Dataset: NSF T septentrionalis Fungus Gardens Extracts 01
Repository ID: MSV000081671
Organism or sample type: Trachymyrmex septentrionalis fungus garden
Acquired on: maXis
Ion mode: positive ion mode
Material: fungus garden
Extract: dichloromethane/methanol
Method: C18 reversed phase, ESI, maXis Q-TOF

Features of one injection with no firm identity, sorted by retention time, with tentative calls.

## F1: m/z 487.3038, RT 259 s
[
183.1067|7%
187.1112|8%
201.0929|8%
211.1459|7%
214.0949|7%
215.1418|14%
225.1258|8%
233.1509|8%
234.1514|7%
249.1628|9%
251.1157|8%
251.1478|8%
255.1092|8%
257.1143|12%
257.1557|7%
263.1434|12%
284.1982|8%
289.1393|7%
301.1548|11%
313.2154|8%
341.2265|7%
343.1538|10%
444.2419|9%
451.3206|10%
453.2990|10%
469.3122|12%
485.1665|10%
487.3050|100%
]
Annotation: Ion formula probably C29H43O6+. This scan alone may not settle the call.

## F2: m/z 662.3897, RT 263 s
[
237.1254|6%
241.1539|5%
291.1802|8% C14H27O6+
299.1948|6%
327.2290|8%
329.2148|5%
337.2211|5% C16H33O7+
339.2311|5% C23H31O2+
352.2321|5% C16H34NO7+
363.2326|7% C25H31O2+
375.2738|8% C20H39O6+
377.2411|6%
381.2402|5%
393.2805|11%
394.2869|14% C27H38O2+•
401.2817|12%
403.3054|5% C22H43O6+
419.2953|52% C29H39O2+
420.2959|12%
421.3095|30% C29H41O2+
437.3054|100% C29H41O3+
438.3076|32%
439.3160|19%
455.3127|25%
456.3233|15% C29H44O4+•
465.2983|9% C30H41O4+
483.3130|9%
598.3721|5% C35H52NO7+
]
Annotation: Ion formula probably C36H56NO10+. Confidence 0.90.

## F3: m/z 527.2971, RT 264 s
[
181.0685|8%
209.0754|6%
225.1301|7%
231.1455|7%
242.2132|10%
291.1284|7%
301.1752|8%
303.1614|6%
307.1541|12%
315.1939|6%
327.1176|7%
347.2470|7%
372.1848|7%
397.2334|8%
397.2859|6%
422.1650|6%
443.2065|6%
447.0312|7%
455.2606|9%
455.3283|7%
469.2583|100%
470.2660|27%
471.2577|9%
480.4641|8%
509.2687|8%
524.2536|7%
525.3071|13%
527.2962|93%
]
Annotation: Ion formula probably C29H44NaO7+.

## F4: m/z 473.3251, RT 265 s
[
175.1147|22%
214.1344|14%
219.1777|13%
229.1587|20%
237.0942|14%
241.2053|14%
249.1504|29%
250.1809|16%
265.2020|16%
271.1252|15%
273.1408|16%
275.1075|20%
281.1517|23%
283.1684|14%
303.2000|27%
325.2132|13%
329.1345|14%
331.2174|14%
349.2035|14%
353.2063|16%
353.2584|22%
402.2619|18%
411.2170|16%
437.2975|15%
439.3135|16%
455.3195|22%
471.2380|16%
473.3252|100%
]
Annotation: Ion formula probably C29H45O5+. Some main peaks are unassigned, so the spectrum may be mixed.

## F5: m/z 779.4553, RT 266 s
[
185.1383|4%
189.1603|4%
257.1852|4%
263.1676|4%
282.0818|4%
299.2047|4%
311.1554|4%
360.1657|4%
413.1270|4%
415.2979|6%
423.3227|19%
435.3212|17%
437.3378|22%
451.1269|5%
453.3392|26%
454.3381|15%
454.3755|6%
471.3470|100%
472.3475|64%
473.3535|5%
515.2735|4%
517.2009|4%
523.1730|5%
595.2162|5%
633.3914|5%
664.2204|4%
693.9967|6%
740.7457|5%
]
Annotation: Ion formula probably C42H67O13+. This scan alone may not settle the call.

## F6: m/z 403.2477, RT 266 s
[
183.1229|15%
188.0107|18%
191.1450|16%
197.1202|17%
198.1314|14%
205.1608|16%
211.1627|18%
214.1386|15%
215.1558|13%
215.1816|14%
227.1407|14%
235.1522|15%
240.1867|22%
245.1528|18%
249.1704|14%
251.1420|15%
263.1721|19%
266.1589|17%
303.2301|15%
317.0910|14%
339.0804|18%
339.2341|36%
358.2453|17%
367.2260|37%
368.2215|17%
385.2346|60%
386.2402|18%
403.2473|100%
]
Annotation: Ion formula probably C24H35O5+. Some main peaks are unassigned, so the spectrum may be mixed.

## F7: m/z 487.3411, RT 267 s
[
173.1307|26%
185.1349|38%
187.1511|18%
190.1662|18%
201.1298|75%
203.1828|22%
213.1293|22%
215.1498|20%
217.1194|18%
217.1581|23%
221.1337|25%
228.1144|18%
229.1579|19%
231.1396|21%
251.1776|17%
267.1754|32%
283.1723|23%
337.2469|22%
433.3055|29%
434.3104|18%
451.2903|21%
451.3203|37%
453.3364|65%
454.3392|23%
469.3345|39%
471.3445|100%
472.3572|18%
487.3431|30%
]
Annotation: Composition C30H47O5+; not identified further.

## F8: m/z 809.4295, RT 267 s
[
189.1344|16%
207.1731|16%
243.0350|16% C6H11O10+
277.1718|16%
285.1777|19%
302.1405|16%
311.1580|15%
335.2011|15% C23H27O2+
338.1131|14% C20H18O5+•
352.0575|13% C19H12O7+•
405.2814|18%
427.0948|14% C29H15O4+
437.3052|18% C29H41O3+
438.3186|20%
449.3192|19%
453.2930|13%
459.2206|14% C22H35O10+
465.3048|28% C23H45O9+
483.3080|100% C30H43O5+
484.3403|24% C27H48O7+•
485.3259|47% C30H45O5+
501.3183|71% C30H45O6+
502.3269|22% C30H46O6+•
503.3236|16%
557.3615|17%
613.2803|14%
680.6248|14%
749.2878|16%
]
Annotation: Ion formula probably C42H65O15+. Confidence 0.81.

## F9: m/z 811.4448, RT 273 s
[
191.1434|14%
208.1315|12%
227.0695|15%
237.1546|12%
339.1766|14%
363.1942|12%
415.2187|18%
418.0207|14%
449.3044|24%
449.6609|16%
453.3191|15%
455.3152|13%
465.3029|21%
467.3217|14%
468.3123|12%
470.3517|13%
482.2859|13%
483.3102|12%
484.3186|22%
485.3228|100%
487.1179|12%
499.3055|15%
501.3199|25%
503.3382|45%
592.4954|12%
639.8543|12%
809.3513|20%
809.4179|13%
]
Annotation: Ion formula probably C42H67O15+.

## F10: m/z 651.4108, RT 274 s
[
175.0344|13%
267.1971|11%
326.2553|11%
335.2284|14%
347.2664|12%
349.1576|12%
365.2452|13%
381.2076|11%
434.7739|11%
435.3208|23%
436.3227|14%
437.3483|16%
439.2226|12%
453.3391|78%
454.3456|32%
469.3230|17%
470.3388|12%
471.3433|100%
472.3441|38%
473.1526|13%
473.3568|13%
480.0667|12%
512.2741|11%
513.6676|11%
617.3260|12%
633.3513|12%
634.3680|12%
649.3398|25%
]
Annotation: Ion formula probably C36H59O10+. This scan alone may not settle the call.

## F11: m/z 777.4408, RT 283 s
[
231.1773|6%
244.1769|6%
281.1976|7%
421.3100|21% C29H41O2+
433.3082|14% C30H41O2+
434.3481|5%
435.3199|11%
436.3226|5%
437.3452|9% C23H49O7+
451.3195|29% C30H43O3+
453.3351|10% C30H45O3+
454.3430|5%
455.3499|8% C30H47O3+
469.3295|100% C30H45O4+
470.3402|25% C30H46O4+•
471.3440|70%
472.3540|13% C30H48O4+•
487.2733|5% C21H43O12+
502.2129|6%
540.7488|6%
566.1627|5%
573.1523|6%
573.2225|6%
632.3878|8%
675.9995|6%
693.9786|7%
704.8134|5%
775.3999|7%
]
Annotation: Ion formula probably C42H65O13+. Confidence 0.88.

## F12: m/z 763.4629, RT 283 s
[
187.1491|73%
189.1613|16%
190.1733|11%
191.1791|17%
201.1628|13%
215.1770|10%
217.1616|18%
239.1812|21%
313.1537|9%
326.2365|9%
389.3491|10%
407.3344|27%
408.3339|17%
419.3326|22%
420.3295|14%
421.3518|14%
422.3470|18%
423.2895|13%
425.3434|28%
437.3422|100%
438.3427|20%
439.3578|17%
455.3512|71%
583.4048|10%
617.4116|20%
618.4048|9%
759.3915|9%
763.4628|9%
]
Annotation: Composition C42H67O12+; not identified further.

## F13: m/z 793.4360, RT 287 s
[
219.1747|12% C15H23O+
231.1353|11%
233.1950|10%
277.1393|10%
369.1776|17%
371.1547|10% C14H27O11+
373.1559|11%
423.3158|12%
435.3263|17% C30H43O2+
439.3250|27% C22H47O8+
440.3257|12%
449.2990|13%
451.3297|23%
453.3358|76% C30H45O3+
454.3326|22%
467.3203|28% C23H47O9+
469.3304|34% C30H45O4+
471.3479|100% C30H47O4+
472.3517|36%
481.2860|11%
485.3247|37% C30H45O5+
489.3393|11%
532.8050|11%
535.3248|10% C30H47O8+
587.1215|12%
615.2047|11%
654.8007|11%
721.1958|10%
]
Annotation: Ion formula probably C42H65O14+. Confidence 0.81.

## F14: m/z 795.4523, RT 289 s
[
421.3087|2%
421.3458|18% C30H45O+
422.3490|2%
423.3589|2%
433.3101|19% C30H41O2+
434.3123|5%
435.3191|2%
439.3566|9% C30H47O2+
449.3031|2%
451.3211|34% C30H43O3+
452.3237|12%
453.3364|6% C30H45O3+
467.3156|2%
469.3304|100% C30H45O4+
470.3356|31%
471.3445|16% C30H47O4+
472.3490|2%
487.3409|2%
]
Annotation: Likely formula C42H66O14 ([M+H]+, ion C42H67O14+). Confidence 0.86.

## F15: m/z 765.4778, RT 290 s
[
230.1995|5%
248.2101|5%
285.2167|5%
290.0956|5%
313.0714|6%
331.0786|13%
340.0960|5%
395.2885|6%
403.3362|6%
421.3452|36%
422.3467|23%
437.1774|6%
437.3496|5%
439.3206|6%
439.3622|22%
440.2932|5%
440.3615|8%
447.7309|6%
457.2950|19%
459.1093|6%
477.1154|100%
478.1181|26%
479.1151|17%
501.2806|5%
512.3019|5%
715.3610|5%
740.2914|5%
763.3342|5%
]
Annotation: Ion formula probably C42H69O12+. Some main peaks are unassigned, so the spectrum may be mixed.

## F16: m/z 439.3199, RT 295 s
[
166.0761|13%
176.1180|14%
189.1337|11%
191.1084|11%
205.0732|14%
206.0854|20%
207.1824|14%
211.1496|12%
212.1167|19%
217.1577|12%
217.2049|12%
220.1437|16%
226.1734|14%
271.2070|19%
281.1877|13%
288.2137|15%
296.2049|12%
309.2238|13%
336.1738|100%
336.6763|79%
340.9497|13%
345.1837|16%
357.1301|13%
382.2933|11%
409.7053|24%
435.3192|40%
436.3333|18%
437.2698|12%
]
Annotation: Ion formula probably C29H43O3+. Possibly formed in the source. Some main peaks are unassigned, so the spectrum may be mixed.

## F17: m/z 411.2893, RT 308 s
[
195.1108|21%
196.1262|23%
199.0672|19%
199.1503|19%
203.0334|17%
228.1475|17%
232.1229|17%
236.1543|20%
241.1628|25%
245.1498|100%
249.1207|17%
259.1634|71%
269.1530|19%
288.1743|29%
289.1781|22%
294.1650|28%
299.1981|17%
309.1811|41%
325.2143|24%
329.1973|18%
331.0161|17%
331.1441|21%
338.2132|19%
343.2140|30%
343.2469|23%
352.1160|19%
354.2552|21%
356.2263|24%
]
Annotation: Ion formula probably C27H39O3+. Some main peaks are unassigned, so the spectrum may be mixed.

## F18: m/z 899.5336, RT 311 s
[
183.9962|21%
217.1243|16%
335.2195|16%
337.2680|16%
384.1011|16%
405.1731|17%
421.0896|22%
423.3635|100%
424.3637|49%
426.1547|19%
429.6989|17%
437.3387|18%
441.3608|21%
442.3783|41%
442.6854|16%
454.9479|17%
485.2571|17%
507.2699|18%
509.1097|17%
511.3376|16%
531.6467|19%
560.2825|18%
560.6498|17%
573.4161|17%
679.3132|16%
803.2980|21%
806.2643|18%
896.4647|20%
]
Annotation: Ion formula probably C47H79O16+.

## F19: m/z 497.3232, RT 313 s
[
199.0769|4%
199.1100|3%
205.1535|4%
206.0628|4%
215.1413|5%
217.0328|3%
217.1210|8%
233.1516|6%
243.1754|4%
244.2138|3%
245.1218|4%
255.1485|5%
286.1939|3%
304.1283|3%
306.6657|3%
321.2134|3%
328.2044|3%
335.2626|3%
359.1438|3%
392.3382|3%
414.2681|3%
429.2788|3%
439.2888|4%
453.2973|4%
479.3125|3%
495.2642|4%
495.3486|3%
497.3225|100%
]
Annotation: Composition C29H46NaO5+; not identified further. Another ion of the same compound would help confirm this.
